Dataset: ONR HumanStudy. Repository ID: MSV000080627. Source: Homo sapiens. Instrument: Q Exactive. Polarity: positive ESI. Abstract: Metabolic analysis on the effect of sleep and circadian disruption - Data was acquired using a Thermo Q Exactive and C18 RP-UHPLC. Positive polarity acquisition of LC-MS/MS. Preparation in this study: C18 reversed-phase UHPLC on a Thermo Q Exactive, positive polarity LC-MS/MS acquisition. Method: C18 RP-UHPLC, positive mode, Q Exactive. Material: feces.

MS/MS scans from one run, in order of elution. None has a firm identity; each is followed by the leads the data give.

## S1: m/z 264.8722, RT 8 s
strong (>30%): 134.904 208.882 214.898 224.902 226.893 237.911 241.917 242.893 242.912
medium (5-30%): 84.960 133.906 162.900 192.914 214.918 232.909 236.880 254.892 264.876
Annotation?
Likely inorganic or metal-containing ion. This scan alone may not settle the call. (p = 0.78)

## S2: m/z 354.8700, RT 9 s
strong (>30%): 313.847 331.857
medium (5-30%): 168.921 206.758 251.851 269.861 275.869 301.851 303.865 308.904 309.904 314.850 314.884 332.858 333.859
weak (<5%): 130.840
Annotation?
Likely inorganic or metal-containing ion. (p = 0.80)

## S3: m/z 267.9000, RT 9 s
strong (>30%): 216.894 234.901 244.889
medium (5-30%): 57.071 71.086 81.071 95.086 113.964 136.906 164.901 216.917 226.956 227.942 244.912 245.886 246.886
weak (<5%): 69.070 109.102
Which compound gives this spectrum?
Likely inorganic or metal-containing ion. (p = 0.80)

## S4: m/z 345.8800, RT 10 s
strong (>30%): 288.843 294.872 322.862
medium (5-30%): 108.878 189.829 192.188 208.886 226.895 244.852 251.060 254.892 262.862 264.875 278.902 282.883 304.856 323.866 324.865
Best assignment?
Likely inorganic or metal-containing ion. (p = 0.80)

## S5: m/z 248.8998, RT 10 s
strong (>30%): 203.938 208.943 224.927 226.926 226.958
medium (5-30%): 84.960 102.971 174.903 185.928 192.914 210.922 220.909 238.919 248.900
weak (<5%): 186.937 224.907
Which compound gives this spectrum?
Likely inorganic or metal-containing ion. (p = 0.80)

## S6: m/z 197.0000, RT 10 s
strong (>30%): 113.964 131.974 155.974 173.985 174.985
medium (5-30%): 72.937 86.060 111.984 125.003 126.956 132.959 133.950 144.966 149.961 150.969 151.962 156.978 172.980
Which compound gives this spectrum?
Reads as iron adduct ion (FeC4H10N2O2Na+). (p = 0.97)

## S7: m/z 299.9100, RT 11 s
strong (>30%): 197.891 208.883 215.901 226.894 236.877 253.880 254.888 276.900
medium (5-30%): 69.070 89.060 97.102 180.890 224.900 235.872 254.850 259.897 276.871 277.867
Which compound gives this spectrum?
Likely inorganic or metal-containing ion. (p = 0.80)

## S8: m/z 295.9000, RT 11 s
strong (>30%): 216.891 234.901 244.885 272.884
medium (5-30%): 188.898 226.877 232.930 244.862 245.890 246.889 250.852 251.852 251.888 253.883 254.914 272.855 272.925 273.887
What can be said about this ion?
Likely inorganic or metal-containing ion. (p = 0.80)

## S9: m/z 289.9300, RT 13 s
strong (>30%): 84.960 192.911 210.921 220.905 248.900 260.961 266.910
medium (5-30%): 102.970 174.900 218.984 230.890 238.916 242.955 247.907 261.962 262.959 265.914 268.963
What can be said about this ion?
Likely inorganic or metal-containing ion. (p = 0.80)

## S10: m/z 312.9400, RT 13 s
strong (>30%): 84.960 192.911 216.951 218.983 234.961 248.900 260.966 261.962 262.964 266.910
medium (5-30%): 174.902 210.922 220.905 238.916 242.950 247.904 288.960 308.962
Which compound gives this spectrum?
Likely inorganic or metal-containing ion. (p = 0.80)

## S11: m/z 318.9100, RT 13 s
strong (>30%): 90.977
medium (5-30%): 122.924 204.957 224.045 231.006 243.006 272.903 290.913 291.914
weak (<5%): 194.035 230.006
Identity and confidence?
Likely inorganic or metal-containing ion. (p = 0.80)

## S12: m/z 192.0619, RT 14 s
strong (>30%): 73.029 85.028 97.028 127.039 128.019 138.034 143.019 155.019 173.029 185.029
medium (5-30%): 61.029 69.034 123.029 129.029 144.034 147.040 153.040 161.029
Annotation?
Mass differences fit CH3NO to 147.040. By mass alone: 85.028 C4H5O2+, 73.029 C3H5O2+, 61.029 C2H5O2+. No formula scored well. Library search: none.

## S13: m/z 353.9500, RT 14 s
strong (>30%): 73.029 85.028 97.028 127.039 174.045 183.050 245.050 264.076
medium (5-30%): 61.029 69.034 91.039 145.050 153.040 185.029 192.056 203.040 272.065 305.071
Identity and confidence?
By mass alone: 91.039 C3H7O3+, 85.028 C4H5O2+, 73.029 C3H5O2+, 61.029 C2H5O2+. No formula scored well. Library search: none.

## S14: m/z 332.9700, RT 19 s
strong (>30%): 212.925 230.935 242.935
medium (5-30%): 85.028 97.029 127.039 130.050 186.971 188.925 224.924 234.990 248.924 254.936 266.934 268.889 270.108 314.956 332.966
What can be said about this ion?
Likely inorganic or metal-containing ion. (p = 0.80)

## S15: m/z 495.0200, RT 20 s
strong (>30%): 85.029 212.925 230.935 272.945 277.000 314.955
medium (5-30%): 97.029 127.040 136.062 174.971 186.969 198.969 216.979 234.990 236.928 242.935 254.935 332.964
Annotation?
Likely inorganic or metal-containing ion. (p = 0.80)

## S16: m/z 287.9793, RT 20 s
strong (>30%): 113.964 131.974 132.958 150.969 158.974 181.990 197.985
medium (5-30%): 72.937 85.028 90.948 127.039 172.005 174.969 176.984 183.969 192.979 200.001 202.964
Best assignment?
Likely inorganic or metal-containing ion. (p = 0.80)

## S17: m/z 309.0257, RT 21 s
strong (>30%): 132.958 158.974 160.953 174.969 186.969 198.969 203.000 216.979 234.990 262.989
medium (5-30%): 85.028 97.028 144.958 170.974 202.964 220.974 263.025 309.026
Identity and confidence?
Likely inorganic or metal-containing ion. (p = 0.80)

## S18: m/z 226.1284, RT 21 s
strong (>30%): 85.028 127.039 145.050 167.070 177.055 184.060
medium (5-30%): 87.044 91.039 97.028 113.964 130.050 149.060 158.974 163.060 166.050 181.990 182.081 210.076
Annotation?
C8H20NO6+; most likely C8H16O6 as [M+NH4]+. No structure assigned. Much of the strong signal is not assigned to this ion.

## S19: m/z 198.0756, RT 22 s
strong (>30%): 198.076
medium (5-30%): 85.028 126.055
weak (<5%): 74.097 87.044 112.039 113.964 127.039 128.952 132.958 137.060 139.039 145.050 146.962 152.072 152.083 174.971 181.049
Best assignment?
Mass differences fit NH3 to 181.049. Ranked ion formulas (unconfirmed): C9H12NO4+, score 0.81. The first would be C9H11NO4 as [M+H]+. Under C9H12NO4+: assigned ions: 181.049 C9H9O4+, 145.050 C6H9O4+, 139.039 C7H7O3+, 137.060 C8H9O2+, 127.039 C6H7O3+, 126.055 C6H8NO2+, 112.039 C5H6NO2+, 87.044 C4H7O2+, 85.028 C4H5O2+. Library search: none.

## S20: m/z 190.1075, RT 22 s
strong (>30%): 128.951 144.102 [C7H14NO2+ loss of CH2O2]
medium (5-30%): 69.070 [C5H9+ loss of C3H7NO4] 76.039 [C2H6NO2+ loss of C6H10O2] 85.028 [C4H5O2+ loss of C4H11NO2] 98.096 [C6H12N+ loss of C2H4O4] 105.935 105.963 113.964 121.966 123.945 130.050 [C5H8NO3+ loss of C3H8O] 145.105 146.961 149.963 162.055
weak (<5%): 88.039 [C3H6NO2+ loss of C5H10O2] 88.968
What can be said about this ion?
Composition C8H16NO4+; not identified further. Likely class: Carboxylic acids and derivatives. This scan alone may not settle the call. (p = 0.98)

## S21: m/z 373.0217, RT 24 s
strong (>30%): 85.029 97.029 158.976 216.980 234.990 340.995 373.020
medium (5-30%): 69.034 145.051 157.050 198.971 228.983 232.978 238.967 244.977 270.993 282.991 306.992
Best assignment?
Mass differences fit CH4O to 340.995. Ranked ion formulas (unconfirmed): C14H15O8P2+, score 0.53. The first would be C14H14O8P2 as [M+H]+. Under C14H15O8P2+: main product ions: 340.995 C13H11O7P2+, 306.992 C13H9O5P2+, 282.991 C11H9O5P2+, 270.993 C10H9O5P2+, 244.977 C8H7O5P2+, 238.967 C9H5O4P2+, 234.990 C7H9O5P2+, 232.978 C7H7O5P2+, 228.983 C8H7O4P2+, 216.980 C7H7O4P2+, 198.971 C7H5O3P2+, 157.050 C7H9O4+, 97.029 C5H5O2+, 85.029 C4H5O2+, 69.034 C4H5O+. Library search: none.

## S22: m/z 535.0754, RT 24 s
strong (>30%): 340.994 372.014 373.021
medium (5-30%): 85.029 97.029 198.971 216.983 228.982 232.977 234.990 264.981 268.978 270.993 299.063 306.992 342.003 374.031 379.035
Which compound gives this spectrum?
Mass differences fit C6H10O5 to 373.021. By mass alone: 85.029 C4H5O2+. Ranked ion formulas (unconfirmed): C20H23O15S+, score 0.11; C20H25O13P2+, score 0.11. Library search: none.

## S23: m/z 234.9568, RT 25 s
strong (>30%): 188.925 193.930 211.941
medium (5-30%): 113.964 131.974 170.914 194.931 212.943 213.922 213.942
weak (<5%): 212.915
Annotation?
Likely inorganic or metal-containing ion. (p = 0.80)

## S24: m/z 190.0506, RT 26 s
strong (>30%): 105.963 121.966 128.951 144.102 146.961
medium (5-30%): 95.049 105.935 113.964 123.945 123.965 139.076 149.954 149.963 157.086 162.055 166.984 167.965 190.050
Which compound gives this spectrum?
Reads as iron adduct ion (FeC4H14N4O+). (p = 0.97)

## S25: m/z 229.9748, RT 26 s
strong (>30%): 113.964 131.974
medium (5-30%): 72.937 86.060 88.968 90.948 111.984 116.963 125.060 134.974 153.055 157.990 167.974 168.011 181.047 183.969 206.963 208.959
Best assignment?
Likely inorganic or metal-containing ion. (p = 0.80)
